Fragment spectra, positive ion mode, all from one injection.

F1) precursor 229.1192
110.0716; 1636 <C5H8N3+> | 122.0714; 881 <C6H8N3+> | 134.0712; 778 <C7H8N3+ (loss of C4H5N3)> | 136.0867; 780 <C7H10N3+ (loss of C4H3N3)> | 146.0715; 857 <C8H8N3+ (loss of C3H5N3)> | 147.0666; 3926 <C7H7N4+ (loss of C4H6N2)> | 149.0824; 1024 <C7H9N4+ (loss of C4H4N2)> | 161.0820; 2104 <C8H9N4+ (loss of C3H4N2)> | 187.0977; 2322 <C10H11N4+ (loss of CH2N2)> | 188.0932; 5684 <C9H10N5+ (loss of C2H3N)> | 189.1008; 1833 <C9H11N5+•> | 202.1084; 1752 | 212.0928; 1101 | 229.1195; 10000 <precursor>
Result: Best ion formula, uncertain: C11H13N6+. Eluted at 1084 s.

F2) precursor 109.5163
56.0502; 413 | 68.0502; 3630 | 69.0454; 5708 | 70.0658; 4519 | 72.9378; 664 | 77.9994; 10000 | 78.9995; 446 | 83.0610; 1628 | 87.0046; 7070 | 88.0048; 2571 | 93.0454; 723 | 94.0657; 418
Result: Not annotated. Eluted at 1085 s.

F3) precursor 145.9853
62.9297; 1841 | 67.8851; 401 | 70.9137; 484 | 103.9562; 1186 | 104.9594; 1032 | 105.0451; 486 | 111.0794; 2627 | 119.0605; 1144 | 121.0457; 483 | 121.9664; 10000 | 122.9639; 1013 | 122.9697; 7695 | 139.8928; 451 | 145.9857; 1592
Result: Reads as inorganic or metal-containing ion. Eluted at 1085 s.

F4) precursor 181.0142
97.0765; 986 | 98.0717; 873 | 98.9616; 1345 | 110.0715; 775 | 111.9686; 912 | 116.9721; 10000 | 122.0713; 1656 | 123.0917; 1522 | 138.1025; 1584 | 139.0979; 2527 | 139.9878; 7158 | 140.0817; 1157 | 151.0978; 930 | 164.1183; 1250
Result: Reads as inorganic or metal-containing ion. A better scan would help confirm this. Eluted at 1088 s.

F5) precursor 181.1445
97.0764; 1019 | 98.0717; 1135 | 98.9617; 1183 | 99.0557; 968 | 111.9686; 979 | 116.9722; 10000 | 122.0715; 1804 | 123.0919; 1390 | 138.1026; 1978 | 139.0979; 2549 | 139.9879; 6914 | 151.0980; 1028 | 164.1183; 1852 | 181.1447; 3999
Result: Ion formula C9H17N4+; adduct and structure open. This ion alone may not settle the call. Eluted at 1089 s.

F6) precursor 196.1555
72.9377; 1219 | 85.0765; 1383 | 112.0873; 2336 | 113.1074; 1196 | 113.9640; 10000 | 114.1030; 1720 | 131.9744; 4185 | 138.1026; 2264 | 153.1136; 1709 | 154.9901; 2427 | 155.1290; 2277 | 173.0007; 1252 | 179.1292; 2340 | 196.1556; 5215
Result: Best ion formula, uncertain: C9H18N5+. Eluted at 1094 s.

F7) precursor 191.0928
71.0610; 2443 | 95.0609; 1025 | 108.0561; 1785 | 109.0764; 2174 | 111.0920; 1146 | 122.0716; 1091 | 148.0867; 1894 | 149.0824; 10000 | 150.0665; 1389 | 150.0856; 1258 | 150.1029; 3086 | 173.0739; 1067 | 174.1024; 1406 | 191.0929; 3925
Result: Precursor loses C2H2O to 149.0824, HNCO to 148.0867. Fragments with one fitting formula: 122.0716 C6H8N3+, 111.0920 C6H11N2+, 109.0764 C6H9N2+, 108.0561 C5H6N3+, 95.0609 C5H7N2+, 71.0610 C3H7N2+. Eluted at 1110 s.

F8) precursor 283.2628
55.0550; 490 <C4H7+> | 69.0705; 1591 <C5H9+> | 71.0496; 485 <C4H7O+> | 81.0705; 1417 <C6H9+> | 83.0860; 1251 <C6H11+> | 85.0766; 1467 | 95.0861; 2301 <C7H11+> | 97.1018; 681 <C7H13+> | 109.1016; 1110 <C8H13+> | 123.1171; 749 <C9H15+> | 135.1170; 917 <C10H15+> | 247.2427; 514 <C18H31+ (loss of 2 H2O)> | 278.2967; 508 | 283.2631; 10000 <precursor>
Result: Likely formula C18H34O2 ([M+H]+, ion C18H35O2+). Eluted at 1116 s.

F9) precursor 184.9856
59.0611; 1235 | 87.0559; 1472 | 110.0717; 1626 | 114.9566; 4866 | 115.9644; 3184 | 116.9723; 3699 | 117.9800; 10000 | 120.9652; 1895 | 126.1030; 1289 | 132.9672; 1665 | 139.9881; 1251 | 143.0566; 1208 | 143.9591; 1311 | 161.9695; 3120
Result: Reads as inorganic or metal-containing ion. Eluted at 1119 s.

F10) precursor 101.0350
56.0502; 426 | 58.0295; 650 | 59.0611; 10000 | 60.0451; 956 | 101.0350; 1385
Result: Fragments with one fitting formula: 58.0295 C2H4NO+. Eluted at 1120 s.

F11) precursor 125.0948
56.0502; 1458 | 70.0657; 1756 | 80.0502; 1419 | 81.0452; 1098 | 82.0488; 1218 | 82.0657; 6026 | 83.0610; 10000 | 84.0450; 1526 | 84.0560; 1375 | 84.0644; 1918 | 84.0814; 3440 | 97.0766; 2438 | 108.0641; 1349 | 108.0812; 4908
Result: Fragments with one fitting formula: 97.0766 C5H9N2+, 84.0814 C5H10N+, 84.0560 C3H6N3+, 83.0610 C4H7N2+, 82.0657 C5H8N+, 81.0452 C4H5N2+, 80.0502 C5H6N+, 70.0657 C4H8N+, 56.0502 C3H6N+. Possible markers: 84.0814 (lysine or pipecolate immonium), 70.0657 (proline immonium). Eluted at 1126 s.

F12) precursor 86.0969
55.0186; 1395 | 56.0501; 724 <C3H6N+ (loss of C2H6)> | 58.0659; 10000 <C3H8N+ (loss of C2H4)> | 59.0692; 1254 | 68.0501; 1642 | 69.0454; 679 | 69.0535; 3086 | 69.0579; 2999 | 69.0705; 404 <C5H9+ (loss of NH3)> | 70.0659; 834 <C4H8N+ (loss of CH4)> | 71.0610; 2018 | 71.0736; 2418 | 86.0970; 8185 <precursor>
Result: Likely formula C5H11N ([M+H]+, ion C5H12N+). Eluted at 1127 s.

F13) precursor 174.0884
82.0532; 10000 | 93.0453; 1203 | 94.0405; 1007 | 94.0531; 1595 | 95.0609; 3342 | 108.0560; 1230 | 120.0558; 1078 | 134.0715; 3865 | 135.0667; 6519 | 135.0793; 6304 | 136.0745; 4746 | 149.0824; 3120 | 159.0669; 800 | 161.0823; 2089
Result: Fragments with one fitting formula: 159.0669 C8H7N4+, 134.0715 C7H8N3+, 120.0558 C6H6N3+, 108.0560 C5H6N3+, 95.0609 C5H7N2+. Eluted at 1134 s.

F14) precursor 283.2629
69.0705; 909 <C5H9+> | 81.0706; 1346 <C6H9+> | 83.0860; 1193 <C6H11+> | 85.0767; 1646 | 95.0858; 1520 <C7H11+> | 97.1016; 501 <C7H13+> | 107.0861; 554 <C8H11+> | 109.1015; 1340 <C8H13+> | 111.1173; 503 <C8H15+> | 121.1013; 477 <C9H13+> | 123.1170; 782 <C9H15+> | 135.1169; 764 <C10H15+> | 247.2422; 508 <C18H31+ (loss of 2 H2O)> | 283.2632; 10000 <precursor>
Result: Likely formula C18H34O2 ([M+H]+, ion C18H35O2+). Eluted at 1141 s.

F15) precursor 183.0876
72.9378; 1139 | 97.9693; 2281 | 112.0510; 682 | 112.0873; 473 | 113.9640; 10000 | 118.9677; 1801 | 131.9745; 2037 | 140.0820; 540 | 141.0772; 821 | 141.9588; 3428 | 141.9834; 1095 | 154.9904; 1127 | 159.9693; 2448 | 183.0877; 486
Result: Ion formula C7H11N4O2+; adduct and structure open. May be an in-source fragment. Much of the strong signal is not assigned to this ion. Eluted at 1142 s.

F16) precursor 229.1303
110.0715; 2739 <C5H8N3+> | 112.0872; 2347 <C5H10N3+> | 122.0715; 2551 <C6H8N3+> | 148.0870; 3621 <C8H10N3+ (loss of CH7NO3)> | 149.0824; 6841 <C7H9N4+ (loss of C2H8O3)> | 151.0981; 3398 <C7H11N4+ (loss of C2H6O3)> | 163.0978; 3203 <C8H11N4+ (loss of CH6O3)> | 173.0823; 1982 | 188.0930; 3577 | 189.1136; 6211 | 190.1088; 10000 | 191.1164; 3486 | 204.1243; 2140 | 214.1084; 2832
Result: Best ion formula, uncertain: C9H17N4O3+. This ion alone may not settle the call. Eluted at 1144 s.

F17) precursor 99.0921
56.0502; 8863 <C3H6N+ (loss of C2H5N)> | 57.0455; 1625 <C2H5N2+ (loss of C3H6)> | 58.0295; 2200 | 58.0658; 2479 <C3H8N+ (loss of C2H3N)> | 70.0658; 551 <C4H8N+ (loss of CH3N)> | 71.0611; 638 <C3H7N2+ (loss of C2H4)> | 72.0451; 10000 | 81.0454; 1017 | 82.0658; 8338 <C5H8N+ (loss of NH3)> | 99.0922; 6595 <precursor>
Result: Ion formula C5H11N2+; adduct and structure open. Eluted at 1144 s.

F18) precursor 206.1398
110.0717; 988 <C5H8N3+ (loss of C5H8N2)> | 112.0873; 1326 <C5H10N3+ (loss of C5H6N2)> | 122.0716; 10000 <C6H8N3+ (loss of C4H8N2)> | 123.0669; 1287 <C5H7N4+ (loss of C5H9N)> | 123.0920; 963 <C7H11N2+ (loss of C3H5N3)> | 124.0871; 1478 <C6H10N3+ (loss of C4H6N2)> | 137.0948; 1129 <C7H11N3+•> | 148.0871; 1268 <C8H10N3+ (loss of C2H6N2)> | 163.0980; 2345 <C8H11N4+ (loss of C2H5N)> | 164.0932; 5312 <C7H10N5+ (loss of C3H6)> | 165.0772; 910 | 165.1136; 2169 <C8H13N4+ (loss of C2H3N)> | 189.1133; 2571 <C10H13N4+ (loss of NH3)> | 206.1399; 9204 <precursor>
Result: Best ion formula, uncertain: C10H16N5+. Eluted at 1146 s.

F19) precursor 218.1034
109.0764; 2432 <C6H9N2+> | 122.0715; 4030 <C6H8N3+ (loss of C4H4N2O)> | 134.0716; 2864 <C7H8N3+ (loss of C3H4N2O)> | 135.0667; 5187 <C6H7N4+ (loss of C4H5NO)> | 136.0872; 3829 <C7H10N3+ (loss of C3H2N2O)> | 149.0823; 3213 <C7H9N4+ (loss of C3H3NO)> | 161.0823; 3616 <C8H9N4+ (loss of C2H3NO)> | 175.0977; 3086 <C9H11N4+ (loss of HNCO)> | 176.0933; 7788 <C8H10N5+ (loss of C2H2O)> | 177.0773; 2381 <C8H9N4O+ (loss of C2H3N)> | 177.1136; 5916 | 180.0770; 7487 | 201.1135; 3707 | 218.1041; 10000 <precursor>
Result: Best ion formula, uncertain: C10H12N5O+. This ion alone may not settle the call. Eluted at 1152 s.

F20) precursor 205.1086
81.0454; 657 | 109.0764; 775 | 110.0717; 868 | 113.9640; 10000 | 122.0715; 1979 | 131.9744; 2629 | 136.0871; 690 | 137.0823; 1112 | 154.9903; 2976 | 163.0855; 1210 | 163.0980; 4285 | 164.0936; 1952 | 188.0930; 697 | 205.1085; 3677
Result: Precursor loses C2H2O to 163.0980. Fragments with one fitting formula: 164.0936 C7H10N5+, 136.0871 C7H10N3+, 122.0715 C6H8N3+, 110.0717 C5H8N3+, 109.0764 C6H9N2+, 81.0454 C4H5N2+. Eluted at 1153 s.

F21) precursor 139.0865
56.0502; 1851 <C3H6N+ (loss of C4H5NO)> | 81.0455; 1815 <C4H5N2+ (loss of C3H6O)> | 83.0610; 2134 <C4H7N2+ (loss of C3H4O)> | 95.0609; 1803 <C5H7N2+ (loss of C2H4O)> | 96.0563; 2132 | 96.0811; 3150 <C6H10N+ (loss of HNCO)> | 97.0640; 2979 | 97.0765; 7185 <C5H9N2+ (loss of C2H2O)> | 98.0479; 1798 | 98.0716; 4046 | 107.0607; 3271 <C6H7N2+ (loss of CH4O)> | 112.0874; 2638 | 122.0716; 10000 | 139.0870; 9369 <precursor>
Result: Likely formula C7H10N2O ([M+H]+, ion C7H11N2O+). Eluted at 1156 s.

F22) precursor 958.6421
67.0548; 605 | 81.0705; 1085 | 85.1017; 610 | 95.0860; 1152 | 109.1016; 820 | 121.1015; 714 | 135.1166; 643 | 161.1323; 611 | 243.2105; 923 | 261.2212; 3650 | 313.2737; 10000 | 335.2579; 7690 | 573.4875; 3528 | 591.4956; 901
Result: Fragments with one fitting formula: 121.1015 C9H13+, 109.1016 C8H13+, 95.0860 C7H11+, 85.1017 C6H13+, 81.0705 C6H9+, 67.0548 C5H7+. Eluted at 1156 s.

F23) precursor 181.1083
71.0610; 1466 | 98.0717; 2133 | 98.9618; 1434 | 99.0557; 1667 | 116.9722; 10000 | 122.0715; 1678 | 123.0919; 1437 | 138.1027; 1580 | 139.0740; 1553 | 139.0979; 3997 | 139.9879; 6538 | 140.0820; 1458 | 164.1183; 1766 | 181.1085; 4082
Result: Ion formula C8H13N4O+; adduct and structure open. This ion alone may not settle the call. Eluted at 1168 s.

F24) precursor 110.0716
68.0501; 678 <C4H6N+ (loss of CH2N2)> | 68.9942; 79 | 69.0454; 1202 <C3H5N2+ (loss of C2H3N)> | 77.9994; 1532 | 80.8774; 64 | 83.0609; 380 <C4H7N2+ (loss of HCN)> | 87.0047; 897 | 93.0452; 198 <C5H5N2+ (loss of NH3)> | 110.0717; 10000 <precursor>
Result: Ion formula C5H8N3+; adduct and structure open. Eluted at 1171 s.

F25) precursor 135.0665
67.0297; 410 <C3H3N2+ (loss of C3H4N2)> | 67.0423; 178 | 81.0452; 201 <C4H5N2+ (loss of C2H2N2)> | 82.0530; 142 | 84.0323; 132 | 93.0452; 2512 <C5H5N2+ (loss of CH2N2)> | 94.0404; 402 <C4H4N3+ (loss of C2H3N)> | 94.0531; 2332 <C5H6N2+•> | 95.0609; 810 <C5H7N2+ (loss of CN2)> | 108.0560; 712 <C5H6N3+ (loss of HCN)> | 108.0645; 130 | 108.0685; 824 | 120.0558; 298 | 135.0666; 10000 <precursor>
Result: Likely formula C6H6N4 ([M+H]+, ion C6H7N4+). Eluted at 1176 s.

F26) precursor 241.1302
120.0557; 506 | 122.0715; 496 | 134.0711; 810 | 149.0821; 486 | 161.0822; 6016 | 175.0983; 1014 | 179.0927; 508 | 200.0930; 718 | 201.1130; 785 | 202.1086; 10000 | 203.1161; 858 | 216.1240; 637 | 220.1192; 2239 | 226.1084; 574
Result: Fragments with one fitting formula: 134.0711 C7H8N3+, 120.0557 C6H6N3+. Eluted at 1177 s.

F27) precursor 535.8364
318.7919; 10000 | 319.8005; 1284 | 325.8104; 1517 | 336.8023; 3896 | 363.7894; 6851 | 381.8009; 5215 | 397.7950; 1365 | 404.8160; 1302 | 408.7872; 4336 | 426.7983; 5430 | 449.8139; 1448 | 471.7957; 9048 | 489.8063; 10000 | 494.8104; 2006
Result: Reads as inorganic or metal-containing ion. Eluted at 1181 s.

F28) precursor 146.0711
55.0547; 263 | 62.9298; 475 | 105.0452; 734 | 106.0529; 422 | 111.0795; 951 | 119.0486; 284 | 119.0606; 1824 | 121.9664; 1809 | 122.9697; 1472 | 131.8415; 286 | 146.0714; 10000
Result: Ion formula C8H8N3+; adduct and structure open. Eluted at 1184 s.

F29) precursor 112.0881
54.0345; 1542 <C3H4N+ (loss of C2H6N2)> | 60.0451; 545 | 70.0658; 765 <C4H8N+ (loss of CH2N2)> | 71.0610; 1003 <C3H7N2+ (loss of C2H3N)> | 81.0454; 779 <C4H5N2+ (loss of CH5N)> | 83.0610; 10000 <C4H7N2+ (loss of CH3N)> | 96.0813; 604
Result: Likely formula C5H9N3 ([M+H]+, ion C5H10N3+). Eluted at 1186 s.
Possible structures for C5H9N3 [M+H]+ (probability): 15% Betazole, NCCc1ccn[nH]1; 3% N-methyl-1,2-dihydropyrimidin-6-amine, CNC1=CC=NCN1; 82% none of these

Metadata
Acquired on: Q Exactive
Sample: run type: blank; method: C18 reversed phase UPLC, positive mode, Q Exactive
Title: Massive Cotton pos gutcontent faeces
Repository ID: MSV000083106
